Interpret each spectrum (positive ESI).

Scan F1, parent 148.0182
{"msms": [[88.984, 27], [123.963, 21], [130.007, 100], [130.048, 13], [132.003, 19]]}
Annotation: Precursor loses H2O to 130.007. Ranked ion formulas (unconfirmed): C3H6N3O2S+, score 0.23. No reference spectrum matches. Eluted at 2.6 min.

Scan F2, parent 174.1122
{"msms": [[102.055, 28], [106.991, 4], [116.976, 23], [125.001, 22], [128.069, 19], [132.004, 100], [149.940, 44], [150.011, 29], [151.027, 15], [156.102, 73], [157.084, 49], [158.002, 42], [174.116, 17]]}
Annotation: Likely formula C8H15NO3 ([M+H]+, ion C8H16NO3+). Some main peaks are unassigned, so the spectrum may be mixed. Eluted at 2.7 min.

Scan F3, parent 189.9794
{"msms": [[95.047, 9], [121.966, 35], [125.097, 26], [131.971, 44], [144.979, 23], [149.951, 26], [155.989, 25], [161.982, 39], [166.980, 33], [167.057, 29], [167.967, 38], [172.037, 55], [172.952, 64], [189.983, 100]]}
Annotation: Precursor loses NH3 to 172.952. No formula scored well. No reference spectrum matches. Eluted at 3.0 min.

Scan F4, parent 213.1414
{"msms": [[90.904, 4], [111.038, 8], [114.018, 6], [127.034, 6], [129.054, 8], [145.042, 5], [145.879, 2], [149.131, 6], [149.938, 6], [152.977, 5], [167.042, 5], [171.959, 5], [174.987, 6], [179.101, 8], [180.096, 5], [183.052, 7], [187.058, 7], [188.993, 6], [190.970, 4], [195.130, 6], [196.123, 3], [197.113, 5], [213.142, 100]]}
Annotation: Precursor loses H2O to 195.130. No formula scored well. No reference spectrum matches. Eluted at 3.3 min.

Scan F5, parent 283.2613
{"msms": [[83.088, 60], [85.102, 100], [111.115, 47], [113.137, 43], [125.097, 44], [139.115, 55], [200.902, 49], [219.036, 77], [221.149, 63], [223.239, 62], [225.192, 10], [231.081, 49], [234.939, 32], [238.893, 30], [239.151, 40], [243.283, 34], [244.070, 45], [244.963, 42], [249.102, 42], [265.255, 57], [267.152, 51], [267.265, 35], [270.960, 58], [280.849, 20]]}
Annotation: Precursor loses C2H4O2 to 223.239. No formula scored well. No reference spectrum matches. Eluted at 3.3 min.

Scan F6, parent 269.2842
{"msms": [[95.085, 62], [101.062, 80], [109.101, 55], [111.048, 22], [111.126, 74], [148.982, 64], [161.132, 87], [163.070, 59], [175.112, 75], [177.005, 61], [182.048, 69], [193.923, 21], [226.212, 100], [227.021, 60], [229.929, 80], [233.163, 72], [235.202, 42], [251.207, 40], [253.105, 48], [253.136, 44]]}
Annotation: Best ion formula, uncertain: C18H37O+. A better scan would help confirm this. Some main peaks are unassigned, so the spectrum may be mixed. Eluted at 3.4 min.

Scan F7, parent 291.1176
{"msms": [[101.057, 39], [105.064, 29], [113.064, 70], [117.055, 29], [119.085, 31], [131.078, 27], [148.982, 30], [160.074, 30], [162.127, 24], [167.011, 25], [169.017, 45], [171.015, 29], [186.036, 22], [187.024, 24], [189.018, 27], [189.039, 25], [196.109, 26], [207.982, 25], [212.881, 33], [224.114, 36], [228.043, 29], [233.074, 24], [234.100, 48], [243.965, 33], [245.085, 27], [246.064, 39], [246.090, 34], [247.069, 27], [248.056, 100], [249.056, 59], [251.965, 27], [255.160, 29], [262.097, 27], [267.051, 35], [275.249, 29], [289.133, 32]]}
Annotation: Fragments with one fitting formula: 119.085 C9H11+, 117.055 C5H9O3+. No formula scored well. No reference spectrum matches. Eluted at 3.5 min.

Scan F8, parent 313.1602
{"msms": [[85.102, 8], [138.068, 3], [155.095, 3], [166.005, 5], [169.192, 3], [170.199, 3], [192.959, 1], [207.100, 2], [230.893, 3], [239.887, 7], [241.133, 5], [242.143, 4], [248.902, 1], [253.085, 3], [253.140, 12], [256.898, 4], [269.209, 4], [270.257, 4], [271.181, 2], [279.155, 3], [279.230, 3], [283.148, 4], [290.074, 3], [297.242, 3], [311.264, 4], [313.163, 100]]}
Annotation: Precursor loses CH2O to 283.148, C2H4O2 to 253.140. Fragments with one fitting formula: 85.102 C6H13+. No formula scored well. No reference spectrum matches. Eluted at 3.6 min.

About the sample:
Sample origin: Homo sapiens
Instrument: maXis
Preparation in this study: Saliva extracted with methanol-water (4:1); reverse-phase C18 LC-MS/MS, positive electrospray ionisation, maXis QTOF; features processed with MZmine2 and GNPS.
Method: C18 reverse phase, ESI positive, maXis
Extract: methanol-water (4:1)
Clinical group: severe dental caries
Dentition stage: Mixed
Material: saliva
Dataset: Children Saliva
